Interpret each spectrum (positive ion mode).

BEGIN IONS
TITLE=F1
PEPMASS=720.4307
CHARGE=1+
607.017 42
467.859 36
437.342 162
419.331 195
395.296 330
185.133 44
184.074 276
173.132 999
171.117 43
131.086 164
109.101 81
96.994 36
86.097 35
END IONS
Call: Fragments with one fitting formula: 173.132 C13H17+, 131.086 C10H11+, 109.101 C8H13+. Tentative formulas, best first: C39H62NO11+ 0.15. Retention time: 305 s.

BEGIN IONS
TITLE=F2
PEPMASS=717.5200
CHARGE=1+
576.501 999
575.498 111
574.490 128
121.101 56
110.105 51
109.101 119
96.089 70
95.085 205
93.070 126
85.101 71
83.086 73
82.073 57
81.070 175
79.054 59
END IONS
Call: Neutral losses: C2H8NO4P to 576.501. Fragments with one fitting formula: 109.101 C8H13+, 95.085 C7H11+, 93.070 C7H9+, 85.101 C6H13+, 83.086 C6H11+, 81.070 C6H9+, 79.054 C6H7+. Retention time: 335 s.

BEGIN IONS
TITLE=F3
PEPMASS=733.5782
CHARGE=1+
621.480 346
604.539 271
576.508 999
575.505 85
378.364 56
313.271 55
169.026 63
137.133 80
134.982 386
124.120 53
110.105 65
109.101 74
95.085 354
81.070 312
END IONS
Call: Fragments with one fitting formula: 137.133 C10H17+, 109.101 C8H13+, 95.085 C7H11+, 81.070 C6H9+. Retention time: 442 s.

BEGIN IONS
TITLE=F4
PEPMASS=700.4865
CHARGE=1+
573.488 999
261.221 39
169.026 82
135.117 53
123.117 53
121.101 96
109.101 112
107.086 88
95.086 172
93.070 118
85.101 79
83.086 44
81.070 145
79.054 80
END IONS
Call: Fragments with one fitting formula: 135.117 C10H15+, 123.117 C9H15+, 109.101 C8H13+, 107.086 C8H11+, 95.086 C7H11+, 93.070 C7H9+, 85.101 C6H13+, 81.070 C6H9+, 79.054 C6H7+. Retention time: 387 s.

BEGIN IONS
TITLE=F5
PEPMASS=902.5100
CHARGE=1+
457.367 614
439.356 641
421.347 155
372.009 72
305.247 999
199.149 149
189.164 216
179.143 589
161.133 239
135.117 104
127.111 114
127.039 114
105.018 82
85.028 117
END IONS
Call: Tentative composition C45H76NO17+. (p = 0.68). Retention time: 210 s.
Assigned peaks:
85.028: C4H5O2+
105.018: C3H5O4+
127.039: C6H7O3+
127.111: C8H15O+
135.117: C10H15+
161.133: C12H17+
179.143: C12H19O+
189.164: C14H21+
199.149: C15H19+
305.247: C20H33O2+
421.347: C30H45O+
439.356: C30H47O2+
457.367: C30H49O3+

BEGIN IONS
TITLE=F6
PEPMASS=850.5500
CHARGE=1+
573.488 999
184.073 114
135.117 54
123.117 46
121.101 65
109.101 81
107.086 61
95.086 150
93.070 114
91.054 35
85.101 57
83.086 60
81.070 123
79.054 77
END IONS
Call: Fragments with one fitting formula: 135.117 C10H15+, 109.101 C8H13+, 107.086 C8H11+, 95.086 C7H11+, 93.070 C7H9+, 85.101 C6H13+, 83.086 C6H11+, 81.070 C6H9+, 79.054 C6H7+. Retention time: 329 s.

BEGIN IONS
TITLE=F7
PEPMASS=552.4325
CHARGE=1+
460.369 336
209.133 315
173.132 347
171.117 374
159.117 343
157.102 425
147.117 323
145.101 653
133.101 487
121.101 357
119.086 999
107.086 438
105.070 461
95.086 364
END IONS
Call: Fragments with one fitting formula: 173.132 C13H17+, 171.117 C13H15+, 159.117 C12H15+, 157.102 C12H13+, 147.117 C11H15+, 145.101 C11H13+, 133.101 C10H13+, 119.086 C9H11+, 107.086 C8H11+, 105.070 C8H9+, 95.086 C7H11+. Retention time: 423 s.

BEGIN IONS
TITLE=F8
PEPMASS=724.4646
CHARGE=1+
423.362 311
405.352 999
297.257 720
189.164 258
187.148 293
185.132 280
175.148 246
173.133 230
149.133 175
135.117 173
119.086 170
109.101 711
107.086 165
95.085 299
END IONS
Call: Tentative formulas, best first: C39H66NO11+ 0.60. Assuming C39H66NO11+: fragment formulas: 423.362 C30H47O+, 405.352 C30H45+, 297.257 C22H33+, 189.164 C14H21+, 187.148 C14H19+, 185.132 C14H17+, 175.148 C13H19+, 173.133 C13H17+, 149.133 C11H17+, 135.117 C10H15+, 119.086 C9H11+, 109.101 C8H13+, 107.086 C8H11+, 95.085 C7H11+. Retention time: 287 s.

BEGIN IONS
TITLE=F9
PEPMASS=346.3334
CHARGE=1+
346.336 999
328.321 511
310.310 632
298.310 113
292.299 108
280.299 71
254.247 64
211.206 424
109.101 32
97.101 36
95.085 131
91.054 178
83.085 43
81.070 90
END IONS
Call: Fragments with one fitting formula: 109.101 C8H13+, 97.101 C7H13+, 95.085 C7H11+, 91.054 C7H7+, 83.085 C6H11+, 81.070 C6H9+. Often a marker: 91.054 (benzyl or tropylium); isomers are possible. Retention time: 317 s.

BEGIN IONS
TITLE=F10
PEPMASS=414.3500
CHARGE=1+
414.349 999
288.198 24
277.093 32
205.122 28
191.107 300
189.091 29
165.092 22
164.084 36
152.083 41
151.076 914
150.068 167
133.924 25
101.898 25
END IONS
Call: Tentative formulas, best first: C24H49NO2P+ 0.23. Retention time: 382 s.

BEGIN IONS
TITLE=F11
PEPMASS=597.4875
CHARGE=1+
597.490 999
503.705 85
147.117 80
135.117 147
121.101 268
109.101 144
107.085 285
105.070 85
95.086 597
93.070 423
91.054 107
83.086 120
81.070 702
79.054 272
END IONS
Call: Tentative composition C39H65O4+. Retention time: 410 s.
Assigned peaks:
79.054: C6H7+
81.070: C6H9+
83.086: C6H11+
91.054: C7H7+
93.070: C7H9+
95.086: C7H11+
105.070: C8H9+
107.085: C8H11+
109.101: C8H13+
135.117: C10H15+
147.117: C11H15+
597.490: C39H65O4+ (precursor)

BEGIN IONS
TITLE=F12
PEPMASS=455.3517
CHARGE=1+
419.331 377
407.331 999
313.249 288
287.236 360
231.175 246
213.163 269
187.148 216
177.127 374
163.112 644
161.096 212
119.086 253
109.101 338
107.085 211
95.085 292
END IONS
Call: C30H47O3+; most likely C30H46O3 as [M+H]+. No structure assigned. (p = 0.82). Retention time: 310 s.
Assigned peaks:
95.085: C7H11+
107.085: C8H11+
109.101: C8H13+
119.086: C9H11+
161.096: C11H13O+
163.112: C11H15O+
177.127: C12H17O+
187.148: C14H19+
231.175: C16H23O+
287.236: C20H31O+
407.331: C29H43O+ (loss of CH4O2)
419.331: C30H43O+ (loss of 2 H2O)

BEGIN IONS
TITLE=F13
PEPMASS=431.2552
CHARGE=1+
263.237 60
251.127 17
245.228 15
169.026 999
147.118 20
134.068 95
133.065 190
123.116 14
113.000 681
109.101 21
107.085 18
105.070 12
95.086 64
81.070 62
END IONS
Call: Tentative composition C22H40O6P+. This ion alone may not settle the call. (p = 0.87). Retention time: 310 s.
Assigned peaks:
81.070: C6H9+
95.086: C7H11+
113.000: CH6O4P+
133.065: C9H9O+
169.026: C4H10O5P+
263.237: C18H31O+

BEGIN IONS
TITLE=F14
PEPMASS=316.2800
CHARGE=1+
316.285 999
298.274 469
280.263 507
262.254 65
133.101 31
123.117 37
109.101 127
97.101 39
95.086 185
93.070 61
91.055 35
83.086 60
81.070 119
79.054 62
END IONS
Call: Fragments with one fitting formula: 109.101 C8H13+, 97.101 C7H13+, 95.086 C7H11+, 93.070 C7H9+, 91.055 C7H7+, 83.086 C6H11+, 81.070 C6H9+, 79.054 C6H7+. Retention time: 290 s.

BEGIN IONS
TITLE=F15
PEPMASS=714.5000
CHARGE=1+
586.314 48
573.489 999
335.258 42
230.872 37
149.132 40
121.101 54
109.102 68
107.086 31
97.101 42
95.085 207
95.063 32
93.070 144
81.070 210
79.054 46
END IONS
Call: Fragments with one fitting formula: 109.102 C8H13+, 95.085 C7H11+, 93.070 C7H9+, 81.070 C6H9+. Retention time: 265 s.

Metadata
Organism: Cucumis melo
MS platform: Q Exactive
Study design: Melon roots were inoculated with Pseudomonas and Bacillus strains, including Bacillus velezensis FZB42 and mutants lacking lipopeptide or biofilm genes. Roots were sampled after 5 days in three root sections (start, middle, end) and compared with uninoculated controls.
Sample: treatment: Pseudomonas 1606 plus Bacillus FZB42; material: root, start section; time: 5 days
Project: bacterized roots
